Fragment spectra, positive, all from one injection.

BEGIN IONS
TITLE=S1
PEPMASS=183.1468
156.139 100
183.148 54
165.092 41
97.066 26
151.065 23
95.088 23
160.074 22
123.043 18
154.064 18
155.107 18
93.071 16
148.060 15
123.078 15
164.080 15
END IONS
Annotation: Unassigned. Retention time: 3.2 min.

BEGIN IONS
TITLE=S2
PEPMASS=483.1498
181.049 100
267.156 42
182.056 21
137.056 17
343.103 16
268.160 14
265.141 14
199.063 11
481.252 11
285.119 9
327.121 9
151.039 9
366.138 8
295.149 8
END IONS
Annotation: The ion is C22H27O12+. This scan alone may not settle the call. Retention time: 3.3 min.

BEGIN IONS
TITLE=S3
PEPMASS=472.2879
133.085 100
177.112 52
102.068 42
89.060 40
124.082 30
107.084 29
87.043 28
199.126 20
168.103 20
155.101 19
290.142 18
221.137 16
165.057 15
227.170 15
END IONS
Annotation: By mass alone: 89.060 C4H9O2+, 87.043 C4H7O2+. Possible markers: 89.060 (polyethylene glycol unit). Retention time: 3.7 min.

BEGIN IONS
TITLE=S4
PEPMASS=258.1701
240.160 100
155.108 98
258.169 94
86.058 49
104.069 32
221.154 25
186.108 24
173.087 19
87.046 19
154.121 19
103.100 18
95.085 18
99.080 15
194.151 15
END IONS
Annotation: The ion is C13H24NO4+. This scan alone may not settle the call. Retention time: 3.7 min.

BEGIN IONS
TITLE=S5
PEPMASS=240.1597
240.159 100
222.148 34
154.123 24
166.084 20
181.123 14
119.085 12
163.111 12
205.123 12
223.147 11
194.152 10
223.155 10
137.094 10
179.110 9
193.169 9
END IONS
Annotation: C13H22NO3+; most likely C13H21NO3 as [M+H]+. No structure assigned. Retention time: 3.8 min.

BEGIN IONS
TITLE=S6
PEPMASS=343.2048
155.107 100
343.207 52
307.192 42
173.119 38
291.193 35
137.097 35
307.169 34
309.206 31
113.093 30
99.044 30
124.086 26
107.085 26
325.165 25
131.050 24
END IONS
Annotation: By mass alone: 155.107 C9H15O2+, 137.097 C9H13O+, 107.085 C8H11+. Retention time: 3.9 min.

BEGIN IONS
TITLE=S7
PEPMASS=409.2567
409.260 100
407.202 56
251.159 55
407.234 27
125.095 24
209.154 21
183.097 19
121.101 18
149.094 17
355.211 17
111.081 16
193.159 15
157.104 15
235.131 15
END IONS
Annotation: By mass alone: 121.101 C9H13+, 111.081 C7H11O+. Retention time: 4.2 min.

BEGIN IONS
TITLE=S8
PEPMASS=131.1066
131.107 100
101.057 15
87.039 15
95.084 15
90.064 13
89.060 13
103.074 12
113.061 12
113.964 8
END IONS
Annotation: C7H15O2+; most likely C7H14O2 as [M+H]+. No structure assigned. Retention time: 4.4 min.

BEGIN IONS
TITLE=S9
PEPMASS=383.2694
192.138 100 C12H18NO+
183.107 13
381.190 10
191.107 10 C12H15O2+
184.072 9
181.123 9 C11H17O2+
107.086 9 C8H11+
167.104 9
302.676 9
237.153 8
205.127 8
368.243 8
174.099 8
195.099 8
END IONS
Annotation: Tentatively DEET, CCN(CC)C(=O)c1cccc(C)c1 (C12H17NO, [2M+H]+). This ion alone may not settle the call. Estimated probability 0.68. Retention time: 4.6 min.

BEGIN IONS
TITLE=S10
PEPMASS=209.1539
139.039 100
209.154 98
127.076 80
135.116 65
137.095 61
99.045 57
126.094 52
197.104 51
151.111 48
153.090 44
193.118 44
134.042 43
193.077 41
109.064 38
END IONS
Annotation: The ion is C13H21O2+. Much of the strong signal is not assigned to this ion. Retention time: 4.6 min.

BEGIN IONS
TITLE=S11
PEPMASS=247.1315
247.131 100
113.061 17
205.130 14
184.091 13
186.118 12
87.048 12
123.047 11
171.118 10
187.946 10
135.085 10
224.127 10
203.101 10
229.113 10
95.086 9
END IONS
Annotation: Best ion formula, uncertain: C13H20NaO3+. This ion alone may not settle the call. Retention time: 4.8 min.

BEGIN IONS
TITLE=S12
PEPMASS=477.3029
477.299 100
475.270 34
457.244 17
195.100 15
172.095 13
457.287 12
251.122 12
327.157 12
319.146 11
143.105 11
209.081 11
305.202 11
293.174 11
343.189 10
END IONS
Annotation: Not annotated. Retention time: 4.8 min.

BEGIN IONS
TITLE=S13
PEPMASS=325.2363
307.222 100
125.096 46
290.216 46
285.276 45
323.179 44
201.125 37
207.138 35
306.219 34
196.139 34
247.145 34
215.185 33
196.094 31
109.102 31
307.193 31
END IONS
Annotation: Best ion formula, uncertain: C19H33O4+. This scan alone may not settle the call. Much of the strong signal is not assigned to this ion. Retention time: 5.3 min.

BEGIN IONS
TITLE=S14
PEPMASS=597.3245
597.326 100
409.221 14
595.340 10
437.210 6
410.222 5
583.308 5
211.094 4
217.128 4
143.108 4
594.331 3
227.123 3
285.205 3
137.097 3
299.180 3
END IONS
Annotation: Best ion formula, uncertain: C29H50NaO11+. This ion alone may not settle the call. Retention time: 5.5 min.

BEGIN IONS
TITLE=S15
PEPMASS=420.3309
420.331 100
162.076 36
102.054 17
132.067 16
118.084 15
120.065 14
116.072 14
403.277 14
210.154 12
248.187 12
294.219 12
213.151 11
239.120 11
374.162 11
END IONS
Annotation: By mass alone: 120.065 C4H10NO3+, 102.054 C4H8NO2+. Retention time: 5.8 min.

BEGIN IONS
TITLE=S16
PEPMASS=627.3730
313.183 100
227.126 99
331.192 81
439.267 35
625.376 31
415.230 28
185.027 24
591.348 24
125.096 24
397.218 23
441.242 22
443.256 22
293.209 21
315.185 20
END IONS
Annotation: Not annotated. Retention time: 5.9 min.

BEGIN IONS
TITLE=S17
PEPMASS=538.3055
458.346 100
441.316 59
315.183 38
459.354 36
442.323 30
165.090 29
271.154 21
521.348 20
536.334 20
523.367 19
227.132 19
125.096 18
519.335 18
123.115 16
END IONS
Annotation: Ranked ion formulas (unconfirmed): C25H50NO7P2+ 0.14. Precursor loses SO3 to 458.346. Retention time: 6.0 min.

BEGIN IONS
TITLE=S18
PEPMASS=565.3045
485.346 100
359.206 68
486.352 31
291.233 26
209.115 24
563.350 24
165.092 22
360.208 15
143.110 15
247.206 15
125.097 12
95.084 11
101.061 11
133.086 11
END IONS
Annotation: Precursor loses SO3 to 485.346. By mass alone: 133.086 C6H13O3+, 125.097 C8H13O+, 101.061 C5H9O2+. Retention time: 6.0 min.

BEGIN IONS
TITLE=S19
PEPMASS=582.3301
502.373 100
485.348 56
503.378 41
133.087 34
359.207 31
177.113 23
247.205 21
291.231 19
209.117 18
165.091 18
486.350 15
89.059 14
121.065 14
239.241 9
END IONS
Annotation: Precursor loses SO3 to 502.373. By mass alone: 133.087 C6H13O3+, 121.065 C8H9O+, 89.059 C4H9O2+. Possible markers: 133.087 (polyethylene glycol unit). Retention time: 6.1 min.

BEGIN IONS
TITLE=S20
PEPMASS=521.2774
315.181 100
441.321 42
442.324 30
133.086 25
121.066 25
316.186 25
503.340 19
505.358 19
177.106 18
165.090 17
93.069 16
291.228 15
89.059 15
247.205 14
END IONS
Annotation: Best ion formula, uncertain: C29H37N4O5+. The call may need more than this one scan. Retention time: 6.1 min.

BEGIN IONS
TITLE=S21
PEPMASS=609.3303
529.374 100 C29H53O8+ loss of SO3
530.377 46
247.204 30 C17H27O+
403.231 25 C20H35O8+
291.233 24 C19H31O2+
133.087 23 C6H13O3+
165.092 17 C10H13O2+
177.113 15 C8H17O4+
121.064 12 C8H9O+
404.233 12
607.386 10
609.328 10 C29H53O11S+ precursor
227.127 8 C12H19O4+
169.016 7 C4H9O5S+
END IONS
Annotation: [M+H]+ of C29H52O11S; a weak lead is CCCCCCCCCc1ccc(OCCOCCOCCOCCOCCOCCOCCOS(=O)(=O)O)cc1 or something close to it. Estimated probability 0.51. Retention time: 6.1 min.
Candidates for C29H52O11S [M+H]+, with the chance of each: 39% CCCCCCCCCc1ccc(OCCOCCOCCOCCOCCOCCOCCOS(=O)(=O)O)cc1 | 61% something else

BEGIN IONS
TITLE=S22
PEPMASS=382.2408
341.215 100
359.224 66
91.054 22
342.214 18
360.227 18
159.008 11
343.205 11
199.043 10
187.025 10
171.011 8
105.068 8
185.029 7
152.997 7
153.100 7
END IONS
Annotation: By mass alone: 91.054 C7H7+. Possible markers: 91.054 (benzyl or tropylium). Retention time: 6.6 min.

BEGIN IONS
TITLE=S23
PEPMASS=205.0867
149.024 100 C8H5O3+ loss of C4H8
150.027 19
121.028 10 C7H5O2+ loss of C5H8O
147.118 4
122.107 4
167.035 3
205.086 3 C12H13O3+ precursor
87.044 3
176.106 3
135.121 2
193.976 2
149.066 2
187.099 2
121.101 2
END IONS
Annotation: The ion is C12H13O3+. This scan alone may not settle the call. Estimated probability 0.96. Retention time: 6.6 min.

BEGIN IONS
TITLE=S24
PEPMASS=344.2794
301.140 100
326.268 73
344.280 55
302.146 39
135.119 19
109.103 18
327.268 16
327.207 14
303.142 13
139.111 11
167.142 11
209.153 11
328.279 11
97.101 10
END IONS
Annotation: Best ion formula, uncertain: C19H38NO4+. Much of the strong signal is not assigned to this ion. Retention time: 6.6 min.

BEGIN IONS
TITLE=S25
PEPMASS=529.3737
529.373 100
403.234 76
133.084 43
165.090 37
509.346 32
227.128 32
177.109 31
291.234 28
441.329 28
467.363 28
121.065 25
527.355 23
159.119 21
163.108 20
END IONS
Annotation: Best ion formula, uncertain: C29H53O8+. This scan alone may not settle the call. Retention time: 6.8 min.

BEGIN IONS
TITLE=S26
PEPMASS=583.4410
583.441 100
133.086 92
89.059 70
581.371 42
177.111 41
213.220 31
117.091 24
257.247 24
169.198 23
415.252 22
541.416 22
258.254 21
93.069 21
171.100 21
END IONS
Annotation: Likely Polidocanol, CCCCCCCCCCCCOCCOCCOCCOCCOCCOCCOCCOCCOCCO or a close isomer (C30H62O10, [M+H]+). Retention time: 6.9 min.

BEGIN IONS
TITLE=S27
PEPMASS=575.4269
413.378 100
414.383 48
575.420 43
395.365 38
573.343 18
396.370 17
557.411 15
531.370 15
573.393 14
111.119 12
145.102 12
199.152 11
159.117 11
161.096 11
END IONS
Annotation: Precursor loses C6H12O6 to 395.365. By mass alone: 159.117 C12H15+, 145.102 C11H13+. Retention time: 7.2 min.

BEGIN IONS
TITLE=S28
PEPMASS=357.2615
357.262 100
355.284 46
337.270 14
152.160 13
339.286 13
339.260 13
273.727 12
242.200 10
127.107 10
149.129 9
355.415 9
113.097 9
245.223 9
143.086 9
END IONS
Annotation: By mass alone: 143.086 C11H11+, 113.097 C7H13O+. Retention time: 7.2 min.

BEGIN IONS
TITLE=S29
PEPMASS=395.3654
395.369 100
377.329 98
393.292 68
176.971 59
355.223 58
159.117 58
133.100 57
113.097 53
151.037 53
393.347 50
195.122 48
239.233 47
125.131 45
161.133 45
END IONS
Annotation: Best ion formula, uncertain: C29H47+. This scan alone may not settle the call. Much of the strong signal is not assigned to this ion. Retention time: 7.2 min.

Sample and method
Listed for the study as a whole: Homo sapiens, environmental samples
Acquired on: maXis
Preparation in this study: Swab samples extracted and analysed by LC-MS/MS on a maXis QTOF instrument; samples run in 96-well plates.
Study design: Untargeted MS/MS of swabs from human skin (hand) and from surfaces in their homes (walls and floors of living room, bedroom, kitchen, bathroom) in Amazon cities. The design allows comparing body skin with house surfaces and surfaces between rooms and cities.
Run details: material: house wall surface
Project: Amazon skin and environmental samples
